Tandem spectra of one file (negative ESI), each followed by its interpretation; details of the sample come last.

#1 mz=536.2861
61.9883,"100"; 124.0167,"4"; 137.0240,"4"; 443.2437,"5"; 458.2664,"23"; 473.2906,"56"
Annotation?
Tentative composition C28H42NO9-. (p = 0.57). CE 27.5.
Peak formulas, by exact mass: m/z 443.2437 C26H35O6- (C2H7NO3 lost) | m/z 458.2664 C27H38O6-•

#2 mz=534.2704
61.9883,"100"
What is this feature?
Tentative composition C28H40NO9-. (p = 0.71). CE 27.5.

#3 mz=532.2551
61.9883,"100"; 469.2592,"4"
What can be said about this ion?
Tentative composition C28H38NO9-. (p = 0.83). CE 27.5.

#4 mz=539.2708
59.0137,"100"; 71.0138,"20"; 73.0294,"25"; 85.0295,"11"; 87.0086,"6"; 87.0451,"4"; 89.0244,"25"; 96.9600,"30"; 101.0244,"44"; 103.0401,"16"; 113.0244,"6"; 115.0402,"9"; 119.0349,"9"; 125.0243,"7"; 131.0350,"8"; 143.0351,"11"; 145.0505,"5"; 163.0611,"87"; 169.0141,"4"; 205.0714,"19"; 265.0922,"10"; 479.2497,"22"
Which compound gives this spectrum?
Likely formula C22H40O11 ([M+CH3COO]-, ion C24H43O13-). Likely class: Fatty Acyls. (p = 0.82). CE 27.5.
Peak formulas, by exact mass: m/z 59.0137 C2H3O2- | m/z 71.0138 C3H3O2- | m/z 73.0294 C3H5O2- | m/z 85.0295 C4H5O2- | m/z 87.0086 C3H3O3- | m/z 89.0244 C3H5O3- | m/z 101.0244 C4H5O3- | m/z 103.0401 C4H7O3- | m/z 113.0244 C5H5O3- | m/z 115.0402 C5H7O3- | m/z 119.0349 C4H7O4- | m/z 125.0243 C6H5O3- | m/z 131.0350 C5H7O4- | m/z 143.0351 C6H7O4- | m/z 145.0505 C6H9O4- | m/z 163.0611 C6H11O5- | m/z 169.0141 C7H5O5- | m/z 205.0714 C8H13O6- | m/z 265.0922 C10H17O8- | m/z 479.2497 C22H39O11- (C2H4O2 lost)

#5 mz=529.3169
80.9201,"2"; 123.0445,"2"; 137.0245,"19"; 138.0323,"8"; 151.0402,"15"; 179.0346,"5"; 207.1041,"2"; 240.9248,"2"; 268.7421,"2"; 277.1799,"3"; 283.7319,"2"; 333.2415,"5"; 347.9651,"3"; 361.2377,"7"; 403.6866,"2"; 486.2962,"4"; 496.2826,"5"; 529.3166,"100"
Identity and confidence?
Tentative composition C31H45O7-. (p = 0.90). CE 27.5.
Peak formulas, by exact mass: m/z 123.0445 C7H7O2- | m/z 137.0245 C7H5O3- | m/z 138.0323 C7H6O3-• | m/z 151.0402 C8H7O3- | m/z 179.0346 C9H7O4- | m/z 361.2377 C22H33O4- | m/z 496.2826 C30H40O6-• | m/z 529.3166 C31H45O7- precursor

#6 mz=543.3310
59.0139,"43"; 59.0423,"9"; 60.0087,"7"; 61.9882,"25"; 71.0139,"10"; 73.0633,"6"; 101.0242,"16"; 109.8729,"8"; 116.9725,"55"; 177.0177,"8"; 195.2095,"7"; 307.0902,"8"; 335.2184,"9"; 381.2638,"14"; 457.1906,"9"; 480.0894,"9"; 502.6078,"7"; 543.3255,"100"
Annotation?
Small ions: 101.0242 C4H5O3-, 71.0139 C3H3O2-, 59.0139 C2H3O2-. CE 27.5.

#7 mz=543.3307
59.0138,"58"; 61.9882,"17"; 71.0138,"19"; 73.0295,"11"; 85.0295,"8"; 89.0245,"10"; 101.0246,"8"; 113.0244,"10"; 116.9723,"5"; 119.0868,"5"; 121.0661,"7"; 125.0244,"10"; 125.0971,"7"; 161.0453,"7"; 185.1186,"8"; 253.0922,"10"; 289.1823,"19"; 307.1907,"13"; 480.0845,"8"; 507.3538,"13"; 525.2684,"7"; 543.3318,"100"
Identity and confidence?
Mass differences fit HCl to 507.3538. Small ions: 125.0971 C8H13O-, 125.0244 C6H5O3-, 121.0661 C8H9O-, 119.0868 C9H11-, 113.0244 C5H5O3-, 101.0246 C4H5O3-, 89.0245 C3H5O3-, 85.0295 C4H5O2-, 73.0295 C3H5O2-, 71.0138 C3H3O2-, 59.0138 C2H3O2-. Possible markers: 113.0244 (hexuronic acid or hexose fragment), 89.0245 (lactate). CE 27.5.

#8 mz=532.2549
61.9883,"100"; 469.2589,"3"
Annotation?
Tentative composition C28H38NO9-. (p = 0.83). CE 27.5.

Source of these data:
Study organism: Ardisia japonica
MS platform: Q Exactive
Study: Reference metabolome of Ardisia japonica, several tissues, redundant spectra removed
